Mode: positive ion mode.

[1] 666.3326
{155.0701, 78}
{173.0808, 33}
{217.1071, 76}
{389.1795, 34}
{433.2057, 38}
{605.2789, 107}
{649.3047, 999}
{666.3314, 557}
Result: Likely formula C30H48O15 ([M+NH4]+, ion C30H52NO15+). Class: Carboxylic acids and derivatives. tR 24 s.
Peak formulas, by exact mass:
155.0701 = C8H11O3+
217.1071 = C10H17O5+
605.2789 = C28H45O14+ (loss of C2H7NO)
649.3047 = C30H49O15+ (loss of NH3)
666.3314 = C30H52NO15+ precursor
Structure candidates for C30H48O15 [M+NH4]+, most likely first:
O=C1CCCCC(=O)OCCOCCOC(=O)CCCCC(=O)OCCOCCOC(=O)CCCCC(=O)OCCOCCO1 (in silico): 0.20
something else: 0.80

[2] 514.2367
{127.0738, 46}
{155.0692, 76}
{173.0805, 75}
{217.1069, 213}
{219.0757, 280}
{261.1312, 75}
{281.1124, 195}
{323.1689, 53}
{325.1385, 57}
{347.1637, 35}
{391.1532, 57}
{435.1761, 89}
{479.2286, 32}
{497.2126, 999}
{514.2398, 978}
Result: Likely formula C23H32N2O10 ([M+NH4]+, ion C23H36N3O10+). tR 26 s.
Peak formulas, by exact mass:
173.0805 = C8H13O4+
217.1069 = C10H17O5+
219.0757 = C11H11N2O3+
281.1124 = C13H17N2O5+
325.1385 = C15H21N2O6+
435.1761 = C21H27N2O8+ (loss of C2H9NO2)
497.2126 = C23H33N2O10+ (loss of NH3)
514.2398 = C23H36N3O10+ precursor

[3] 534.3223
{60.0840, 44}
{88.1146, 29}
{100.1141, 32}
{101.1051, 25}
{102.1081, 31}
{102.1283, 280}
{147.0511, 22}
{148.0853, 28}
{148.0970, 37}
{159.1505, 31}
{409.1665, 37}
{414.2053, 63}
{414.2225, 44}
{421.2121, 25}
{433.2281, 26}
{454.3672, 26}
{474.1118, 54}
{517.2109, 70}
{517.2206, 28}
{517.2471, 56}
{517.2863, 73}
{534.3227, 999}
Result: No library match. No confident formula. Low-mass fragments fit 159.1505 C8H19N2O+, 148.0970 C6H14NO3+, 102.1283 C6H16N+. tR 33 s.

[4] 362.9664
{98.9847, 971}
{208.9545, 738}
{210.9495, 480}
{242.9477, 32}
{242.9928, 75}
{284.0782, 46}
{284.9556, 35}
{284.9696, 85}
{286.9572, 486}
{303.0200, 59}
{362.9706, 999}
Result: Likely inorganic or metal-containing ion. tR 39 s.

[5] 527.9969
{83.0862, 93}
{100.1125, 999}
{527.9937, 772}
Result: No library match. No confident formula. Low-mass fragments fit 100.1125 C6H14N+, 83.0862 C6H11+. tR 47 s.

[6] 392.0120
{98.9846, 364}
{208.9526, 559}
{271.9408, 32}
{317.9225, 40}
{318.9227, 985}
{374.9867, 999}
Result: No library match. Ranked ion formulas (unconfirmed): C7H17NNaO12P2+ (score 0.16, explains 95%). Mass differences fit NH3 to 374.9867. tR 52 s.

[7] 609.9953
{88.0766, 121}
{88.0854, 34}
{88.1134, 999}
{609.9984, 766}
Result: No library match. No confident formula. Low-mass fragments fit 88.1134 C5H14N+, 88.0766 C4H10NO+. tR 57 s.

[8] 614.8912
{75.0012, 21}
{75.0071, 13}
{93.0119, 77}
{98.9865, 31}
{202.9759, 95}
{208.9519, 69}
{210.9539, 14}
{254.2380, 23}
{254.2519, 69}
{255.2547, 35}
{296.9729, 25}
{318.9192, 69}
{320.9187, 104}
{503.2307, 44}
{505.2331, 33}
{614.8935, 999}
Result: Likely inorganic or metal-containing ion. tR 72 s.

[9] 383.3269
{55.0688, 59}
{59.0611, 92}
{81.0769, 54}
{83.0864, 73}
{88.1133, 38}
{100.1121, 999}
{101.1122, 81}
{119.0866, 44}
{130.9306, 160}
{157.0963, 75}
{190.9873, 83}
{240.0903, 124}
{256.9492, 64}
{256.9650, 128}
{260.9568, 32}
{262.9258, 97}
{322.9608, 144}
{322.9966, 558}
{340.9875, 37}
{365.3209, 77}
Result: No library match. No confident formula. Low-mass fragments fit 100.1121 C6H14N+, 83.0864 C6H11+, 59.0611 C2H7N2+. tR 75 s.

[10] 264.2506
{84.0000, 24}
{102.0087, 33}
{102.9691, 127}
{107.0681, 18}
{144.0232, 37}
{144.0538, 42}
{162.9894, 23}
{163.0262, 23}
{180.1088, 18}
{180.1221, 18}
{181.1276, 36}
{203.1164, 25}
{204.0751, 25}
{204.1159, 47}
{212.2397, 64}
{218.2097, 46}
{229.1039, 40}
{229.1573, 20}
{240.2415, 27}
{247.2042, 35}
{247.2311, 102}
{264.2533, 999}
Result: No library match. No confident formula. Mass differences fit C2H6O to 218.2097. tR 79 s.

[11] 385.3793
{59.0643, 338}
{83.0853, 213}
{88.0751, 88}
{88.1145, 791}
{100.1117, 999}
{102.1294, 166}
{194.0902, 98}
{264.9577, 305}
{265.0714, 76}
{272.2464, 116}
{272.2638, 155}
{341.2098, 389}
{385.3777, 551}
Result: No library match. No confident formula. Low-mass fragments fit 100.1117 C6H14N+, 88.0751 C4H10NO+, 83.0853 C6H11+. tR 80 s.

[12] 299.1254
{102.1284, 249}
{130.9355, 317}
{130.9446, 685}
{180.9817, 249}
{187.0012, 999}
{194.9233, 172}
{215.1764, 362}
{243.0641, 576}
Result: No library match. No confident formula. Mass differences fit C4H8 to 243.0641. Low-mass fragments fit 102.1284 C6H16N+. tR 90 s.

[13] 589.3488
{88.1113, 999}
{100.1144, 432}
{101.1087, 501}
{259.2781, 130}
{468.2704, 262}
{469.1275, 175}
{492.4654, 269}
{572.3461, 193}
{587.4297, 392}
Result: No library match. No confident formula. Low-mass fragments fit 101.1087 C5H13N2+, 88.1113 C5H14N+. tR 91 s.

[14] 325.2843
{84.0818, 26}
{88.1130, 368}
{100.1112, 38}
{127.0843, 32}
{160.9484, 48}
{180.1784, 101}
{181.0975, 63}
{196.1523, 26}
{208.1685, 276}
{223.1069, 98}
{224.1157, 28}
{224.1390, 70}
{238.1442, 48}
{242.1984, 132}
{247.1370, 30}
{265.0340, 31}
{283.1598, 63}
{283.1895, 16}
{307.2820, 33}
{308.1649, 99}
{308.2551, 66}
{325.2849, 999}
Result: Ion formula probably C19H37N2O2+. tR 95 s.
Peak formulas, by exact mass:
84.0818 = C5H10N+
88.1130 = C5H14N+
100.1112 = C6H14N+
208.1685 = C13H22NO+
325.2849 = C19H37N2O2+ precursor

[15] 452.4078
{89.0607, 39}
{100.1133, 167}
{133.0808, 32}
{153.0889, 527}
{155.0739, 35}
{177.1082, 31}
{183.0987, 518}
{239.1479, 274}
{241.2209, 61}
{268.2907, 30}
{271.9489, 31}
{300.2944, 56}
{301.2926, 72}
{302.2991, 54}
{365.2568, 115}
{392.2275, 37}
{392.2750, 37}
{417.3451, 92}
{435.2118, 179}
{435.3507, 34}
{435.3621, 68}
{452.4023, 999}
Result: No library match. No confident formula. Low-mass fragments fit 100.1133 C6H14N+, 89.0607 C4H9O2+. tR 96 s.

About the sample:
Run type: standard
Material: lipid standards
Data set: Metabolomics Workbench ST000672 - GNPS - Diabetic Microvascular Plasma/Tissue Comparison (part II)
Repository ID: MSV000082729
